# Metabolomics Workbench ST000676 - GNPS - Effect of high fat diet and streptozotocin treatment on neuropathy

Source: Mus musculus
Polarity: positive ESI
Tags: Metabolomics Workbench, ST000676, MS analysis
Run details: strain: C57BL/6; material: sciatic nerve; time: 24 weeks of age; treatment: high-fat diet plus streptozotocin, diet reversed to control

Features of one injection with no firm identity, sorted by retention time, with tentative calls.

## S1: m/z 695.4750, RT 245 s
219.1750 | 511 C15H23O+; 242.1160 | 26; 415.2700 | 31 C23H35N4O3+; 417.2742 | 21 C24H37N2O4+; 489.1730 | 38
580.5204 | 164; 580.5422 | 131; 635.3240 | 37; 678.4487 | 358 C40H60N3O6+ (loss of NH3); 695.4766 | 1000 C40H63N4O6+ (precursor)
Best ion formula, uncertain: C40H63N4O6+. Estimated probability 0.67.

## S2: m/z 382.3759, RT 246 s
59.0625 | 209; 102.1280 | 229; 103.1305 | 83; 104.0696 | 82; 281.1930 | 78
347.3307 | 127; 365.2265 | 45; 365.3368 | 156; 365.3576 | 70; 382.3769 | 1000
Low-mass fragments fit 104.0696 C4H10NO2+, 102.1280 C6H16N+. Formula: undetermined. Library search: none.

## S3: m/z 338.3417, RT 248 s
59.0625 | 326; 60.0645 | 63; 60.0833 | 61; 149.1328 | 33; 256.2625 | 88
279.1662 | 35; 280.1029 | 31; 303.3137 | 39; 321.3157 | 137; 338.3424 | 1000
Best ion formula, uncertain: C22H44NO+.

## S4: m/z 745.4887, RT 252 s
163.1108 | 39; 219.1740 | 871 C15H23O+; 672.4019 | 32; 728.4619 | 168 C44H62N3O6+ (loss of NH3); 745.4902 | 1000 C44H65N4O6+ (precursor)
[M+NH4]+ of C44H61N3O6; best candidate, uncertain: CC(C)(C)c1cc(Cn2c(=O)n(Cc3cc(C(C)(C)C)c(O)c(C(C)(C)C)c3)c(=O)n(Cc3cc(C(C)(C)C)c(O)c(C(C)(C)C)c3)c2=O)ccc1O. Likely class: Benzene and substituted derivatives. Estimated probability 0.67.
Chance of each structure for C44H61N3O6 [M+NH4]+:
CC(C)(C)c1cc(Cn2c(=O)n(Cc3cc(C(C)(C)C)c(O)c(C(C)(C)C)c3)c(=O)n(Cc3cc(C(C)(C)C)c(O)c(C(C)(C)C)c3)c2=O)ccc1O: 0.67
none of these: 0.33

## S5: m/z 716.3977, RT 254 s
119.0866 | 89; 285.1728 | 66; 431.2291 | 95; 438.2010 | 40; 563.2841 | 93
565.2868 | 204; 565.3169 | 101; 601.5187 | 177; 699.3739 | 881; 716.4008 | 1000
Mass differences fit NH3 to 699.3739. Low-mass fragments fit 119.0866 C9H11+. Candidate ion formulas, none certain: C39H58NO11+ (score 0.48, explains 80%). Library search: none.

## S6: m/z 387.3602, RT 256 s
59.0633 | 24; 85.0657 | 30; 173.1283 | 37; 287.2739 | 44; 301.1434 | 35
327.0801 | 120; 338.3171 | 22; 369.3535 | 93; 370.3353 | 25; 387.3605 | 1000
Best ion formula, uncertain: C27H47O+.

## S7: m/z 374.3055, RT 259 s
119.0859 | 75 C9H11+; 131.0850 | 116 C10H11+; 133.1003 | 90 C10H13+; 145.1010 | 81 C11H13+; 147.1173 | 78 C11H15+
159.1156 | 100; 161.1313 | 76 C12H17+; 311.2422 | 101; 357.2812 | 221 C24H37O2+ (loss of NH3); 374.3050 | 1000 C24H40NO2+ (precursor)
Best ion formula, uncertain: C24H40NO2+. This scan alone may not settle the call. Estimated probability 0.83.

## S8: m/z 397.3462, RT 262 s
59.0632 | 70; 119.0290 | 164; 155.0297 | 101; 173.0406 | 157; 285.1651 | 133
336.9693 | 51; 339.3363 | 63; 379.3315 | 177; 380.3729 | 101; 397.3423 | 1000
Formula: undetermined. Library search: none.
